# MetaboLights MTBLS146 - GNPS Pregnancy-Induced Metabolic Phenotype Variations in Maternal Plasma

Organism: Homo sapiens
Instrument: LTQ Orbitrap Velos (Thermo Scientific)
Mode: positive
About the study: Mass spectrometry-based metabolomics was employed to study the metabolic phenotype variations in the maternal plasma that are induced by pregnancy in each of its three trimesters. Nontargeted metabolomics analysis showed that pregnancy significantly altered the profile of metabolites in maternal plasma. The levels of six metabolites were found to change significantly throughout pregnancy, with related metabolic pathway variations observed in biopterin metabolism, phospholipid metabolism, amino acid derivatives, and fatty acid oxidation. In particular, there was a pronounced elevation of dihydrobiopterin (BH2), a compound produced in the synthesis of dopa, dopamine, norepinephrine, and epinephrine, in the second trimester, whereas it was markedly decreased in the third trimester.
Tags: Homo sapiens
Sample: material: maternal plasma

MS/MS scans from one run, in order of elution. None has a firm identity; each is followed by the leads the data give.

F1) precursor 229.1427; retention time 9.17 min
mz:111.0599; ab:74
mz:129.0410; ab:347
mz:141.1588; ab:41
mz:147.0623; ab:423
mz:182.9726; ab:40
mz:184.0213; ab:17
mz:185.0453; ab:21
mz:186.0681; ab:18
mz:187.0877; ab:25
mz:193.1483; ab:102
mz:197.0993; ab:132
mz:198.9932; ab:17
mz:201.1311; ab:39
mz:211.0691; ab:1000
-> The ion is C12H21O4+. A better scan would help confirm this. Some main peaks are unassigned, so the spectrum may be mixed.

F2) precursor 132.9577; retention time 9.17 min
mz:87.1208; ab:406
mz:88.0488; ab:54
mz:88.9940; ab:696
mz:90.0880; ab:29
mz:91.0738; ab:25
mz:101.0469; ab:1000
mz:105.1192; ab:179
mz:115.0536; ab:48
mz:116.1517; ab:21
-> Likely inorganic or metal-containing ion. A better scan would help confirm this.

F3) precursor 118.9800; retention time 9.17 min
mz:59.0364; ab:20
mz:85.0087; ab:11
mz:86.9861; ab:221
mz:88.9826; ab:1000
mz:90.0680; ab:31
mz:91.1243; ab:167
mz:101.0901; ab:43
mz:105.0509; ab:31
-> Likely inorganic or metal-containing ion. A better scan would help confirm this.

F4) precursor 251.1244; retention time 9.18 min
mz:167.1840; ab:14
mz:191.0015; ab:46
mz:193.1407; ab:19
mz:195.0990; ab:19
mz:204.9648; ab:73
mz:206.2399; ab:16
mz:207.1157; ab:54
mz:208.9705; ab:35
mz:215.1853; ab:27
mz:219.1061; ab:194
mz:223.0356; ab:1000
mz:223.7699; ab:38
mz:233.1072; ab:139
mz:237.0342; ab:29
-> Ion formula probably C12H20NaO4+. Another ion of the same compound would help confirm this. Some main peaks are unassigned, so the spectrum may be mixed.

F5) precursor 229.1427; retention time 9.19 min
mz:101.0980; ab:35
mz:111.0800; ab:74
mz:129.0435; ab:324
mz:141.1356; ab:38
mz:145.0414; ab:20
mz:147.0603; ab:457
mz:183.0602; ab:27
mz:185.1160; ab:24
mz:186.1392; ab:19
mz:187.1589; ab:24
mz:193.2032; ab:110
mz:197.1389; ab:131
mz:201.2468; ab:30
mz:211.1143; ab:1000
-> Ion formula probably C12H21O4+. A better scan would help confirm this. Some main peaks are unassigned, so the spectrum may be mixed.

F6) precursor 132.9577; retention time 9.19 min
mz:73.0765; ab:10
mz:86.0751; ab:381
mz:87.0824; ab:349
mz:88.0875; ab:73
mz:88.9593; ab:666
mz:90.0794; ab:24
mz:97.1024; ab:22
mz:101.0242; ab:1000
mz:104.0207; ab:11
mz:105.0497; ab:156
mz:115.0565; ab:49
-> Likely inorganic or metal-containing ion. A better scan would help confirm this.

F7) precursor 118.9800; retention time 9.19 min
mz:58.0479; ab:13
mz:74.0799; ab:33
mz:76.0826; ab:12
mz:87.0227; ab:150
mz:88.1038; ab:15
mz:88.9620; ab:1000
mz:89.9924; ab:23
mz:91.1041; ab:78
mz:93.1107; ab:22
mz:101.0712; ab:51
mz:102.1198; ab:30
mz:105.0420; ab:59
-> Likely inorganic or metal-containing ion. A better scan would help confirm this.

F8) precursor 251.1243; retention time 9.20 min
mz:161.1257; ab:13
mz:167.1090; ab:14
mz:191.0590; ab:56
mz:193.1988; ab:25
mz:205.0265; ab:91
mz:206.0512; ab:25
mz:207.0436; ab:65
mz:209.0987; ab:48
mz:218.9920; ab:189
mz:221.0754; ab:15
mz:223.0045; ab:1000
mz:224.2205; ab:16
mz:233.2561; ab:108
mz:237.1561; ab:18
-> Ion formula probably C12H20NaO4+. Another ion of the same compound would help confirm this. Some main peaks are unassigned, so the spectrum may be mixed.
